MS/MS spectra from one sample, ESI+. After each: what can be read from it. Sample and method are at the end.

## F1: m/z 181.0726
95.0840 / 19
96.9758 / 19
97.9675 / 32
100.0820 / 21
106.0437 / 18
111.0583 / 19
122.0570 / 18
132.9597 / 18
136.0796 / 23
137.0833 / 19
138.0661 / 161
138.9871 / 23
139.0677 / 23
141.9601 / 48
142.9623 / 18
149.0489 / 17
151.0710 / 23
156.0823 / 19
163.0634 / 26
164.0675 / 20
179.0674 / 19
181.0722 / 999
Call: [M+H]+ of C7H8N4O2; best candidate, uncertain: Theobromine, Cn1cnc2c1c(=O)[nH]c(=O)n2C. It comes off at 50 s.

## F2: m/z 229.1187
97.0756 / 43 <C5H9N2+>
99.0424 / 45 <C5H7O2+>
115.0858 / 203 <C5H11N2O+>
116.0709 / 59 <C5H10NO2+>
116.0923 / 91
118.0870 / 396 <C5H12NO2+>
132.1034 / 53
136.0726 / 43
138.0893 / 43 <C8H12NO+ loss of C2H5NO3>
149.0607 / 77 <C9H9O2+ loss of CH8N2O2>
155.1186 / 61 <C8H15N2O+ loss of C2H2O3>
181.9508 / 77
183.0615 / 43
183.1120 / 999 <C9H15N2O2+ loss of CH2O2>
184.1165 / 166
185.1685 / 45
188.0991 / 57
193.1222 / 47
211.0249 / 45
211.1058 / 65 <C10H15N2O3+ loss of H2O>
212.1054 / 51
229.1172 / 209 <C10H17N2O4+ (precursor)>
Call: Likely formula C10H16N2O4 ([M+H]+, ion C10H17N2O4+). Likely class: Carboxylic acids and derivatives. It comes off at 64 s.
Structure candidates for C10H16N2O4 [M+H]+, most likely first: Pyroglutamylvaline, CC(C)C(NC(=O)C1CCC(=O)N1)C(=O)O (0.44); other (0.56)

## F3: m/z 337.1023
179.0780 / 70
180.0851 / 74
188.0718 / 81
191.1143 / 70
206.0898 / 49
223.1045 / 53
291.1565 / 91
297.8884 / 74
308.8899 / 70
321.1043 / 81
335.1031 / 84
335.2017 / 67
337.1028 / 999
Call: Ion formula probably C15H17N2O7+. This scan alone may not settle the call. It comes off at 80 s.

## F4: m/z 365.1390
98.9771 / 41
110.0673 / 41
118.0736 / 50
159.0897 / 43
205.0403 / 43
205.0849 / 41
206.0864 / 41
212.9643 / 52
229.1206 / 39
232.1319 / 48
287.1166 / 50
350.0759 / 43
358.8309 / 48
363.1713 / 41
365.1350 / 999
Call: Ion formula probably C20H22NaO5+. Another ion of the same compound would help confirm this. It comes off at 81 s.

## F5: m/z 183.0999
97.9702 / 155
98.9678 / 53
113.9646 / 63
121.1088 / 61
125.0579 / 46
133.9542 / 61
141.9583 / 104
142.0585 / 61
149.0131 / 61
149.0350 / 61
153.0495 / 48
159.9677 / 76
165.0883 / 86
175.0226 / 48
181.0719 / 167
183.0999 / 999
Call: Ion formula probably C10H15O3+. This scan alone may not settle the call. It comes off at 83 s.

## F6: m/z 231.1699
95.0840 / 47 <C7H11+>
109.0995 / 57 <C8H13+>
116.0773 / 47
118.0871 / 279 <C5H12NO2+>
119.0890 / 47
129.0616 / 50
132.1005 / 87 <C6H14NO2+ loss of C5H9NO>
138.0903 / 130 <C8H12NO+ loss of C3H11NO2>
167.0685 / 55
169.0898 / 75
181.9522 / 55
183.1132 / 999 <C9H15N2O2+ loss of C2H8O>
184.1155 / 50
185.1171 / 82
191.0061 / 70
201.1219 / 62 <C9H17N2O3+ loss of C2H6>
211.1093 / 55
213.0746 / 50
229.0706 / 52
229.1151 / 204
229.2180 / 52
231.1665 / 82 <C11H23N2O3+ (precursor)>
Call: Ion formula probably C11H23N2O3+. This scan alone may not settle the call. It comes off at 85 s.

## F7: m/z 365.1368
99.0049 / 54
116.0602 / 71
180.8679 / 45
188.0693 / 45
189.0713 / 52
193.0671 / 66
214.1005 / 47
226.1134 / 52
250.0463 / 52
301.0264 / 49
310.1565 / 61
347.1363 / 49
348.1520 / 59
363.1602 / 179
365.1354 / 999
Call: Ion formula probably C20H22NaO5+. Another ion of the same compound would help confirm this. It comes off at 106 s.

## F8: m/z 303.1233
94.0420 / 44
98.9812 / 46
118.0867 / 44
121.0695 / 44
122.0369 / 115
123.0464 / 44
124.0386 / 44
136.9904 / 57
137.0597 / 999 <C8H9O2+>
147.0877 / 48
153.0671 / 48 <C12H9+>
179.0672 / 46 <C10H11O3+>
181.0638 / 69 <C13H9O+>
182.0678 / 54
184.0589 / 46
203.1149 / 46
227.1820 / 46
241.0887 / 86
242.0888 / 46
253.0808 / 92
268.1997 / 48
273.1123 / 65 <C16H17O4+ loss of CH2O>
Call: Ion formula probably C17H19O5+. It comes off at 128 s.
Structure candidates for C17H18O5 [M+H]+, most likely first: COc1ccc(CCC(=O)c2c(O)cc(C)cc2O)cc1O (0.07); 1,3-bis(4-hydroxy-3-methoxyphenyl)propan-2-one, COc1cc(CC(=O)Cc2ccc(O)c(OC)c2)ccc1O (0.05); other (0.88)

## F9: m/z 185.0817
95.0124 / 55 <C5H3O2+ loss of C4H10O2>
97.9659 / 48
98.9712 / 31
109.0269 / 31
110.0368 / 60
111.0464 / 72
123.0793 / 31
125.0593 / 135 <C7H9O2+ loss of C2H4O2>
127.0396 / 35
127.0816 / 35
131.9780 / 38
139.0378 / 83 <C7H7O3+ loss of C2H6O>
139.1066 / 37
141.9580 / 55
143.9982 / 37
153.0549 / 999 <C8H9O3+ loss of CH4O>
154.0614 / 252
155.0296 / 34
155.0649 / 128
160.9937 / 35
170.0563 / 95
185.0803 / 733 <C9H13O4+ (precursor)>
Call: [M+H]+ of C9H12O4; best candidate, uncertain: 3,4,5-Trimethoxyphenol, COc1cc(O)cc(OC)c1OC. Likely class: Phenols. It comes off at 130 s.
Structure candidates for C9H12O4 [M+H]+, most likely first: 3,4,5-Trimethoxyphenol, COc1cc(O)cc(OC)c1OC (0.51); 2,3,5-trimethoxyphenol, COc1cc(O)c(OC)c(OC)c1 (0.06); 2,4,5-trimethoxyphenol, COc1cc(OC)c(OC)cc1O (0.06); 2,4,6-Trimethoxyphenol, COc1cc(OC)c(O)c(OC)c1 (0.05); other (0.32)

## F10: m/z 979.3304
146.9959 / 39
185.0790 / 58
187.0943 / 44
204.1105 / 41
257.0742 / 51 <C13H14NaO4+>
263.0892 / 39
286.1506 / 39
298.0154 / 37
317.0814 / 53
347.1376 / 39
348.1359 / 97
386.0885 / 43
419.1859 / 43
430.0754 / 43
496.2038 / 53
500.1527 / 39
501.1578 / 999
502.1611 / 338
503.1600 / 109
737.7243 / 43
747.8190 / 41
976.7415 / 39
Call: Ion formula probably C40H60NaO26+. This scan alone may not settle the call. It comes off at 130 s.

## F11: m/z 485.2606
110.0694 / 54 <C5H8N3+>
148.0560 / 112
164.0861 / 70
182.0649 / 54 <C5H12NO6+>
197.1245 / 112 <C5H17N4O4+>
203.0354 / 62
205.0916 / 70 <C6H13N4O4+>
225.1240 / 59
226.0893 / 54 <C7H16NO7+>
232.0805 / 64 <C9H14NO6+>
243.1331 / 999 <C11H19N2O4+>
244.1357 / 83
267.1065 / 62
297.1275 / 54 <C10H21N2O8+>
300.1580 / 64
355.1197 / 64 <C14H19N4O7+>
358.6842 / 64
373.1323 / 59 <C14H21N4O8+>
405.1560 / 59
423.7534 / 64
480.2265 / 62
483.1560 / 86
Call: Ion formula probably C22H37N4O8+. Another ion of the same compound would help confirm this. It comes off at 133 s.

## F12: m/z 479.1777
125.0608 / 142 <C7H9O2+>
133.0497 / 134 <C5H9O4+>
167.0684 / 207 <C9H11O3+>
178.0624 / 180
179.0344 / 183 <C9H7O4+>
182.0564 / 306
185.0812 / 886 <C9H13O4+>
194.0584 / 607
197.0809 / 384 <C10H13O4+>
209.0809 / 948 <C11H13O4+>
220.0744 / 244
221.0828 / 140
227.0910 / 999 <C11H15O5+>
228.0939 / 207
251.0926 / 210 <C13H15O5+>
263.0892 / 193 <C14H15O5+>
281.1025 / 758 <C14H17O6+>
282.1024 / 137
293.0981 / 185
299.1136 / 188 <C14H19O7+>
311.1106 / 223 <C15H19O7+>
317.1223 / 172 <C14H21O8+>
Call: [M+H]+ of C20H30O13; probably Kelampayoside A, COc1cc(OC2OC(COC3OCC(O)(CO)C3O)C(O)C(O)C2O)cc(OC)c1OC or a near isomer. Likely class: Organooxygen compounds. It comes off at 134 s.
Structure candidates for C20H30O13 [M+H]+, most likely first: Kelampayoside A, COc1cc(OC2OC(COC3OCC(O)(CO)C3O)C(O)C(O)C2O)cc(OC)c1OC (0.24); COc1cc(OC2OC(COC3OCC(O)C(O)C3O)C(O)C(O)C2O)cc(OC)c1OC (0.03); other (0.73)

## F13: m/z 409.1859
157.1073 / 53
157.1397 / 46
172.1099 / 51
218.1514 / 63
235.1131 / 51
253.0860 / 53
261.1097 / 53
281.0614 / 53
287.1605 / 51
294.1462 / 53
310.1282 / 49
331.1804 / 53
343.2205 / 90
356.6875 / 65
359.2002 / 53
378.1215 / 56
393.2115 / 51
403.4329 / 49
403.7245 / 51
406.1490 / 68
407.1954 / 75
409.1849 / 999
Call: Ion formula probably C19H30NaO8+. Another ion of the same compound would help confirm this. It comes off at 139 s.

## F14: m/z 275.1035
128.0631 / 192
129.0691 / 368 <C10H9+>
130.0652 / 202 <C9H8N+>
132.1059 / 81
145.0641 / 117 <C10H9O+>
156.0792 / 225 <C11H10N+>
159.0929 / 651
167.0807 / 78 <C8H11N2O2+>
168.0832 / 104
184.0732 / 211 <C12H10NO+ loss of C2H5NO3>
188.0708 / 329 <C11H10NO2+ loss of C3H5NO2>
198.0579 / 127
201.0739 / 104
202.0866 / 999 <C12H12NO2+ loss of C2H3NO2>
203.0853 / 241
229.0993 / 81
231.1152 / 146
240.0662 / 124 <C14H10NO3+ loss of H2O + NH3>
243.1029 / 91
258.0760 / 199 <C14H12NO4+ loss of NH3>
259.0814 / 137
275.1011 / 104 <C14H15N2O4+ (precursor)>
Call: Likely formula C14H14N2O4 ([M+H]+, ion C14H15N2O4+). This scan alone may not settle the call. It comes off at 143 s.
Structure candidates for C14H14N2O4 [M+H]+, most likely first: CC1(C(=O)O)NC(C(=O)O)Cc2c1[nH]c1ccccc21 (0.12); O=C(O)CC1NC(C(=O)O)Cc2c1[nH]c1ccccc21 (in silico) (0.09); other (0.79)

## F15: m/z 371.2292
113.0650 / 39
117.0926 / 45
131.0737 / 79
133.0854 / 999 <C6H13O3+ (piece *CCOCCOCCO)>
134.0879 / 120
177.1123 / 653 <C8H17O4+ (piece *CCOCCOCCOCCO)>
178.1125 / 59
195.1218 / 96 <C8H19O5+ (piece *OCCOCCOCCOCCO)>
197.1295 / 39
221.1382 / 134 <C10H21O5+ (piece *CCOCCOCCOCCOCCO)>
239.1443 / 53
241.0735 / 59
265.1610 / 82 <C12H25O6+ (piece *CCOCCOCCOCCOCCOCCO)>
283.1766 / 111 <C12H27O7+ (piece *OCCOCCOCCOCCOCCOCCO)>
308.1677 / 43
309.1828 / 52
326.1730 / 73
327.2016 / 174 <C14H31O8+ loss of C2H4O>
328.2040 / 39
369.1234 / 70
369.1786 / 49
371.2264 / 606 <C16H35O9+ (precursor)>
Call: [M+H]+ of C16H34O9, probably Octaethylene glycol, OCCOCCOCCOCCOCCOCCOCCOCCO. Likely class: Organooxygen compounds. It comes off at 145 s.
Structure candidates for C16H34O9 [M+H]+, most likely first: Octaethylene glycol, OCCOCCOCCOCCOCCOCCOCCOCCO (0.81); other (0.19)

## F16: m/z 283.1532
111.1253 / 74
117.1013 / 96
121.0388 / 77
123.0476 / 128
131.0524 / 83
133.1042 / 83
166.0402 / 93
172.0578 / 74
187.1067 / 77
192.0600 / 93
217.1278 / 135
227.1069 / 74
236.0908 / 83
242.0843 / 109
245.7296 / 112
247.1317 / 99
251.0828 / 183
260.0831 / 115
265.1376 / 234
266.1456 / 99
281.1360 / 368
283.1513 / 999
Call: Ion formula probably C15H23O5+. This scan alone may not settle the call. It comes off at 148 s.

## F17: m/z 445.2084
119.0838 / 58 <C9H11+>
123.0807 / 42 <C8H11O+>
133.0973 / 34
145.0978 / 48
147.0820 / 35
159.0821 / 31
161.0963 / 34
173.0921 / 32
175.0726 / 37
177.1067 / 35
193.0840 / 116 <C11H13O3+>
203.1346 / 40
216.1224 / 36
217.1203 / 34
231.0973 / 36
235.1316 / 39
247.1331 / 290 <C15H19O3+>
248.1367 / 77
261.1194 / 34
265.1430 / 999 <C15H21O4+>
266.1457 / 239
267.1480 / 35
Call: Tentatively dihydrophaseic acid 4-O-glucoside, CC(C=CC1(O)C2(C)COC1(C)CC(OC1OC(CO)C(O)C(O)C1O)C2)=CC(=O)O or a related isomer (C21H32O10, [M+H]+). It comes off at 149 s.
Structure candidates for C21H32O10 [M+H]+, most likely first: dihydrophaseic acid 4-O-glucoside, CC(C=CC1(O)C2(C)COC1(C)CC(OC1OC(CO)C(O)C(O)C1O)C2)=CC(=O)O (0.67); CC1C2(OC3OC(CO)C(O)C(O)C3O)CC34CC(=O)OC3(CC(O)C4C)C1(C)CO2 (0.09); other (0.24)

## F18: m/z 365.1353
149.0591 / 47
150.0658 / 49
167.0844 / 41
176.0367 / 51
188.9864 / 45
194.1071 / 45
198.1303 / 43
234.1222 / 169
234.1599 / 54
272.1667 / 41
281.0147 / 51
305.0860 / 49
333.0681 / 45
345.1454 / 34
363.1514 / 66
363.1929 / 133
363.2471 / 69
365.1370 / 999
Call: Composition C20H22NaO5+; not identified further. Another ion of the same compound would help confirm this. It comes off at 155 s.

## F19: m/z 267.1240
115.0547 / 79 <C9H7+>
129.0706 / 31
141.0689 / 43 <C11H9+>
144.0558 / 31
145.0635 / 42 <C10H9O+>
157.0652 / 33
159.0800 / 33
171.0433 / 42 <C11H7O2+ loss of C3H12O3>
187.0744 / 53 <C12H11O2+ loss of C2H8O3>
204.0769 / 49
219.1033 / 45
221.1197 / 31
249.1132 / 999 <C14H17O4+ loss of H2O>
250.1154 / 162
251.1179 / 31
265.1407 / 75
Call: Ion formula probably C14H19O5+. This scan alone may not settle the call. It comes off at 160 s.

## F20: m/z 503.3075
131.0699 / 40 <C6H11O3+>
133.0862 / 853 <C6H13O3+ (piece *CCOCCOCCO)>
175.0960 / 101 <C8H15O4+>
177.1115 / 630 <C8H17O4+ (piece *CCOCCOCCOCCO)>
178.1157 / 46
221.1384 / 260 <C10H21O5+ (piece *CCOCCOCCOCCOCCO)>
222.1411 / 47
265.1641 / 114 <C12H25O6+ (piece *CCOCCOCCOCCOCCOCCO)>
266.1697 / 33
283.1740 / 72 <C12H27O7+ (piece *OCCOCCOCCOCCOCCOCCO)>
309.1892 / 96 <C14H29O7+ (piece *CCOCCOCCOCCOCCOCCOCCO)>
311.2015 / 40 <C14H31O7+ (piece *CCOCCOCCOCCOCCOCCOCCO)>
327.1995 / 72 <C14H31O8+ (piece *OCCOCCOCCOCCOCCOCCOCCO)>
353.2140 / 41 <C16H33O8+ (piece *CCOCCOCCOCCOCCOCCOCCOCCO)>
371.2257 / 54 <C16H35O9+ (piece *OCCOCCOCCOCCOCCOCCOCCOCCO)>
397.2410 / 39 <C18H37O9+ (piece *CCOCCOCCOCCOCCOCCOCCOCCOCCO)>
415.2562 / 90 <C18H39O10+ (piece *OCCOCCOCCOCCOCCOCCOCCOCCOCCO)>
441.2701 / 32
459.2795 / 115 <C20H43O11+ loss of C2H4O>
460.2802 / 40
461.2902 / 28
503.3065 / 999 <C22H47O12+ (precursor)>
Call: [M+H]+ of C22H46O12, probably undecaethylene glycol, OCCOCCOCCOCCOCCOCCOCCOCCOCCOCCOCCO. Likely class: Organooxygen compounds. It comes off at 163 s.
Structure candidates for C22H46O12 [M+H]+, most likely first: undecaethylene glycol, OCCOCCOCCOCCOCCOCCOCCOCCOCCOCCOCCO (0.87); other (0.13)

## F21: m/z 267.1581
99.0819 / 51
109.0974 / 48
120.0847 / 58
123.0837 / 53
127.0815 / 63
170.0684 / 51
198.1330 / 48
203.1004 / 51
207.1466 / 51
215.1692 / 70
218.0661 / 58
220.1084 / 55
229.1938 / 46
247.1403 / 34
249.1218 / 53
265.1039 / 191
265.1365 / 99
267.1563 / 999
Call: Ion formula probably C15H23O4+. This scan alone may not settle the call. It comes off at 165 s.

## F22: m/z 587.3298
99.0435 / 60 <C5H7O2+>
111.0427 / 79 <C6H7O2+>
133.0857 / 298 <C6H13O3+>
151.0935 / 61
155.0706 / 87 <C8H11O3+>
167.0691 / 48 <C9H11O3+>
177.1118 / 263 <C8H17O4+>
199.0948 / 86 <C10H15O4+>
217.1052 / 77 <C10H17O5+>
219.1246 / 51
221.1371 / 91 <C10H21O5+>
261.1313 / 289 <C12H21O6+>
262.1338 / 90
265.1672 / 48
287.1473 / 172 <C14H23O6+>
305.1595 / 209 <C14H25O7+>
349.1827 / 129 <C16H29O8+>
393.2106 / 79 <C18H33O9+>
437.2430 / 73
455.2579 / 54 <C24H39O8+>
499.2787 / 69
587.3269 / 999 <C26H51O14+ (precursor)>
Call: Ion formula probably C26H51O14+. This scan alone may not settle the call. It comes off at 166 s.

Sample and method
Organism or sample type: Homo sapiens
Acquired on: maXis
Study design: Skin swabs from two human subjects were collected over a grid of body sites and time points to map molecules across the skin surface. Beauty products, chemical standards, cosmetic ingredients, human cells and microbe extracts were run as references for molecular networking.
Material: skin swab
Dataset: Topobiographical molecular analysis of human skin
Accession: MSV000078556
